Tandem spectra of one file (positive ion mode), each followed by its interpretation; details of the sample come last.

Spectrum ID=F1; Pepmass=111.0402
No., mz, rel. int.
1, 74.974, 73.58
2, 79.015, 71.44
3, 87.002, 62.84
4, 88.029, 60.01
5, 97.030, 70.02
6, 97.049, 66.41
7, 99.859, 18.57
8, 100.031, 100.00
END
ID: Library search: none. No confident formula. Losses from the precursor: CH4O to 79.015. RT 3.4 min.

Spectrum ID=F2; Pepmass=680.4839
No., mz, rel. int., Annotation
1, 117.091, 9.32, 
2, 174.159, 4.93, 
3, 175.131, 12.35, 
4, 204.152, 5.67, 
5, 233.190, 8.64, C16H25O+
6, 251.052, 5.87, 
7, 308.808, 6.62, 
8, 327.080, 10.94, 
9, 367.231, 5.60, 
10, 383.145, 17.76, C22H24O4P+
11, 384.149, 12.49, 
12, 418.838, 5.47, 
13, 439.207, 27.95, C26H32O4P+
14, 440.214, 15.47, 
15, 477.689, 7.56, 
16, 495.262, 45.58, C30H40O4P+ (C12H27N lost)
17, 496.269, 21.74, 
18, 551.333, 23.77, C34H48O4P+ (C8H19N lost)
19, 552.333, 11.14, 
20, 568.401, 9.92, 
21, 607.389, 26.95, C38H56O4P+ (C4H11N lost)
22, 608.387, 13.71, C37H55NO4P+ (C5H12 lost)
23, 622.475, 6.35, 
24, 657.445, 5.94, 
25, 663.456, 100.00, C42H64O4P+ (NH3 lost)
26, 664.455, 27.61, C41H63NO4P+ (CH4 lost)
27, 664.552, 7.09, 
28, 665.457, 9.19, 
END
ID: Best ion formula, uncertain: C42H67NO4P+. Likely class: Organic phosphoric acids and derivatives. RT 9.8 min.

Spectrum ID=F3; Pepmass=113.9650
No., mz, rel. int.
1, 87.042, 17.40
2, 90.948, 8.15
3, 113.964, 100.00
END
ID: Likely inorganic or metal-containing ion. A better scan would help confirm this. RT 10.0 min.

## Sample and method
Instrument: maXis
Method: C18 reverse phase, ESI positive, maXis
Run type: blank
Dataset: Shiseido skin samples
